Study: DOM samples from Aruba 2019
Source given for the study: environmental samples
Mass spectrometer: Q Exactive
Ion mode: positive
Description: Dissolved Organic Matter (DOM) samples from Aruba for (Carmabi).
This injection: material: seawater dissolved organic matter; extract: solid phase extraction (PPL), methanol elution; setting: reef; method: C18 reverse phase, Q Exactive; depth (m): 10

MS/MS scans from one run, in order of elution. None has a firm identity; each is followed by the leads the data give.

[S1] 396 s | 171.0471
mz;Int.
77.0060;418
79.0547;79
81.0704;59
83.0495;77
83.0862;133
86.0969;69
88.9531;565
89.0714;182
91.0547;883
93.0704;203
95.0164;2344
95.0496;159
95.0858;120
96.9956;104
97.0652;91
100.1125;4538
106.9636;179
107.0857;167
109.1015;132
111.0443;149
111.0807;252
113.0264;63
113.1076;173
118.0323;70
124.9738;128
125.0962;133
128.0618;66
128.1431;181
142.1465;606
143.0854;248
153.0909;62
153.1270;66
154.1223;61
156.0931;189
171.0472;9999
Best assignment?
By mass alone: 111.0807 C7H11O+, 91.0547 C7H7+. No confident formula. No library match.

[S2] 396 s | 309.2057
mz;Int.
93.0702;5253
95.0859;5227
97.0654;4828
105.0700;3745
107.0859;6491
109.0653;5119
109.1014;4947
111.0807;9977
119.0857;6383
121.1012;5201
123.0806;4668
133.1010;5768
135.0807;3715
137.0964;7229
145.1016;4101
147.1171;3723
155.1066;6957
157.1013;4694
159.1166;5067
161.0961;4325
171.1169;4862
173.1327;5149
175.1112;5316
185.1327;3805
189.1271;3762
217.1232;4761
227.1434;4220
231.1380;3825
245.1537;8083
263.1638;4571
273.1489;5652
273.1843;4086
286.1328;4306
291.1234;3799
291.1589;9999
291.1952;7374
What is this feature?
Composition C18H29O4+; not identified further.
Peak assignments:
  m/z 93.0702 C7H9+
  m/z 95.0859 C7H11+
  m/z 97.0654 C6H9O+
  m/z 105.0700 C8H9+
  m/z 107.0859 C8H11+
  m/z 109.0653 C7H9O+
  m/z 109.1014 C8H13+
  m/z 111.0807 C7H11O+
  m/z 119.0857 C9H11+
  m/z 121.1012 C9H13+
  m/z 123.0806 C8H11O+
  m/z 133.1010 C10H13+
  m/z 135.0807 C9H11O+
  m/z 137.0964 C9H13O+
  m/z 145.1016 C11H13+
  m/z 147.1171 C11H15+
  m/z 155.1066 C9H15O2+
  m/z 157.1013 C12H13+
  m/z 159.1166 C12H15+
  m/z 161.0961 C11H13O+
  m/z 173.1327 C13H17+
  m/z 175.1112 C12H15O+
  m/z 189.1271 C13H17O+
  m/z 227.1434 C16H19O+ (C2H10O3 lost)
  m/z 231.1380 C15H19O2+ (C3H10O2 lost)
  m/z 245.1537 C16H21O2+ (C2H8O2 lost)
  m/z 263.1638 C16H23O3+ (C2H6O lost)
  m/z 273.1843 C18H25O2+ (2 H2O lost)
  m/z 291.1952 C18H27O3+ (H2O lost)

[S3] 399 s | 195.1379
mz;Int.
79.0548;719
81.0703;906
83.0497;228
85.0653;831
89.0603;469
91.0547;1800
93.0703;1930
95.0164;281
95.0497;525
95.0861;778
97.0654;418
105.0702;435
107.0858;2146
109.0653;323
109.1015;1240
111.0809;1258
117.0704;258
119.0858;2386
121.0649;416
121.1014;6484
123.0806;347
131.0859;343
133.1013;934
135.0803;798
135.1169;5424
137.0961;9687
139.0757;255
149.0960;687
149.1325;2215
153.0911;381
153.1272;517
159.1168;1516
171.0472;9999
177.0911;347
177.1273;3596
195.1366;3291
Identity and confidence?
Composition C12H19O2+; not identified further. Possibly formed in the source.
Peak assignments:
  m/z 79.0548 C6H7+
  m/z 81.0703 C6H9+
  m/z 85.0653 C5H9O+
  m/z 91.0547 C7H7+
  m/z 93.0703 C7H9+
  m/z 95.0497 C6H7O+
  m/z 95.0861 C7H11+
  m/z 97.0654 C6H9O+ (C6H10O lost)
  m/z 105.0702 C8H9+ (C4H10O2 lost)
  m/z 107.0858 C8H11+ (C4H8O2 lost)
  m/z 109.1015 C8H13+ (C4H6O2 lost)
  m/z 111.0809 C7H11O+ (C5H8O lost)
  m/z 119.0858 C9H11+ (C3H8O2 lost)
  m/z 121.0649 C8H9O+ (C4H10O lost)
  m/z 121.1014 C9H13+ (C3H6O2 lost)
  m/z 133.1013 C10H13+ (C2H6O2 lost)
  m/z 135.0803 C9H11O+ (C3H8O lost)
  m/z 135.1169 C10H15+ (C2H4O2 lost)
  m/z 137.0961 C9H13O+ (C3H6O lost)
  m/z 149.0960 C10H13O+ (C2H6O lost)
  m/z 149.1325 C11H17+ (CH2O2 lost)
  m/z 153.1272 C10H17O+ (C2H2O lost)
  m/z 159.1168 C12H15+ (2 H2O lost)
  m/z 177.1273 C12H17O+ (H2O lost)
  m/z 195.1366 C12H19O2+ (precursor)

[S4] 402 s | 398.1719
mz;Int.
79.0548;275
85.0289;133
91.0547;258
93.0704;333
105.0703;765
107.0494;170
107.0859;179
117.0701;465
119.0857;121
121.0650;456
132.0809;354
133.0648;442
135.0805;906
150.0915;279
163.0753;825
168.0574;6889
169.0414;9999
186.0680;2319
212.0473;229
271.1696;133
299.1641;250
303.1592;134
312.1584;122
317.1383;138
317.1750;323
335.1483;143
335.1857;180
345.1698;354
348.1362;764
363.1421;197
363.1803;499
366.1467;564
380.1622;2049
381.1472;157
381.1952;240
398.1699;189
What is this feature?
Losses from the precursor: H2O to 380.1622. By mass alone: 135.0805 C9H11O+, 105.0703 C8H9+. Tentative formulas, best first: C19H29NO6P+ 0.47. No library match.

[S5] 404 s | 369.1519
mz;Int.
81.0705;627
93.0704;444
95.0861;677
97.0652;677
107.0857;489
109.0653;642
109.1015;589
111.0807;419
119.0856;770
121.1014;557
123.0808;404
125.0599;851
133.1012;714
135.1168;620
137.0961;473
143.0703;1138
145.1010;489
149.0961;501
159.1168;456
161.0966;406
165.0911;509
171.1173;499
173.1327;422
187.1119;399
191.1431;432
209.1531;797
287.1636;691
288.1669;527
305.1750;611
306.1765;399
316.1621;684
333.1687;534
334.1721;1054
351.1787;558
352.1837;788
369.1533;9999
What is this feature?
C16H26NaO8+; most likely C16H26O8 as [M+Na]+. No structure assigned. Another ion of the same compound would help confirm this.
Peak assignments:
  m/z 81.0705 C6H9+
  m/z 93.0704 C7H9+
  m/z 95.0861 C7H11+
  m/z 97.0652 C6H9O+
  m/z 107.0857 C8H11+
  m/z 109.0653 C7H9O+
  m/z 109.1015 C8H13+
  m/z 111.0807 C7H11O+
  m/z 119.0856 C9H11+
  m/z 121.1014 C9H13+
  m/z 123.0808 C8H11O+
  m/z 125.0599 C7H9O2+
  m/z 133.1012 C10H13+
  m/z 135.1168 C10H15+
  m/z 137.0961 C9H13O+
  m/z 143.0703 C7H11O3+
  m/z 145.1010 C11H13+
  m/z 149.0961 C10H13O+
  m/z 159.1168 C12H15+
  m/z 161.0966 C11H13O+
  m/z 165.0911 C10H13O2+
  m/z 171.1173 C13H15+
  m/z 173.1327 C13H17+
  m/z 187.1119 C13H15O+
  m/z 191.1431 C13H19O+
  m/z 209.1531 C13H21O2+
  m/z 369.1533 C16H26NaO8+ (precursor)

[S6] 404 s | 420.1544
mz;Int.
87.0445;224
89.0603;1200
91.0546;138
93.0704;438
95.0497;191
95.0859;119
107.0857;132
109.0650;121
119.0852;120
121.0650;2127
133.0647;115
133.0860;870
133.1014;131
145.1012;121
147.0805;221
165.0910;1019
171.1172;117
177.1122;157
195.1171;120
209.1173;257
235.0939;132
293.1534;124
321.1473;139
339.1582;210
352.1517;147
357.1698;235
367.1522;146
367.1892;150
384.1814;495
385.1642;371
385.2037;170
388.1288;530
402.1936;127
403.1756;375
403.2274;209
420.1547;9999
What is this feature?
Losses from the precursor: CH4O to 388.1288. By mass alone: 171.1172 C13H15+, 145.1012 C11H13+, 133.1014 C10H13+, 133.0860 C6H13O3+, 133.0647 C9H9O+, 121.0650 C8H9O+, 109.0650 C7H9O+, 107.0857 C8H11+, 95.0859 C7H11+, 95.0497 C6H7O+, 93.0704 C7H9+, 91.0546 C7H7+, 89.0603 C4H9O2+, 87.0445 C4H7O2+. Tentative formulas, best first: C23H22N3O5+ 0.22. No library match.

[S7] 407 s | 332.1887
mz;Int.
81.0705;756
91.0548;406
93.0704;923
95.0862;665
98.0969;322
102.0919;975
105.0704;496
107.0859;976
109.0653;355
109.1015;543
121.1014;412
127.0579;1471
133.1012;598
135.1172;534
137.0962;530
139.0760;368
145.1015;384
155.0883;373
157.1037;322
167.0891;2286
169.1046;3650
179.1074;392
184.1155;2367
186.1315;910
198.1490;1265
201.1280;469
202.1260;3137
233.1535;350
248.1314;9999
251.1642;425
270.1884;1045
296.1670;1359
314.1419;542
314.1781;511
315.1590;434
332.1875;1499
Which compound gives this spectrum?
C16H30NO4S+; most likely C16H29NO4S as [M+H]+. No structure assigned. Class: Carboxylic acids and derivatives.
Peak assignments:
  m/z 81.0705 C6H9+
  m/z 91.0548 C7H7+
  m/z 93.0704 C7H9+
  m/z 95.0862 C7H11+
  m/z 102.0919 C5H12NO+
  m/z 105.0704 C8H9+
  m/z 107.0859 C8H11+
  m/z 109.1015 C8H13+
  m/z 121.1014 C9H13+
  m/z 127.0579 C7H11S+
  m/z 133.1012 C10H13+
  m/z 135.1172 C10H15+
  m/z 137.0962 C9H13O+
  m/z 167.0891 C10H15S+
  m/z 169.1046 C10H17S+
  m/z 184.1155 C10H18NS+
  m/z 186.1315 C10H20NS+
  m/z 198.1490 C11H20NO2+
  m/z 201.1280 C14H17O+
  m/z 202.1260 C10H20NOS+
  m/z 248.1314 C11H22NO3S+ (C5H8O lost)
  m/z 251.1642 C15H23O3+ (CH7NOS lost)
  m/z 270.1884 C15H28NOS+ (CH2O3 lost)
  m/z 314.1781 C16H28NO3S+ (H2O lost)
  m/z 332.1875 C16H30NO4S+ (precursor)

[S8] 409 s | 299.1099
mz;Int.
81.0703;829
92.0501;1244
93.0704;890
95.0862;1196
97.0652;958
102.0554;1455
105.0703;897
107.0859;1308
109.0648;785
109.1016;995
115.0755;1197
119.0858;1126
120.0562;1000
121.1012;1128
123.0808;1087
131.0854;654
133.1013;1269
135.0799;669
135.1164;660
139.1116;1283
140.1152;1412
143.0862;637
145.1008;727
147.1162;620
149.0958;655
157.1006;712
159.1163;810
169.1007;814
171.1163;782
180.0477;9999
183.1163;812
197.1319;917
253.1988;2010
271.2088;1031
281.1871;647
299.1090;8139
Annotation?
Composition C12H20NaO7+; not identified further. Another ion of the same compound would help confirm this.
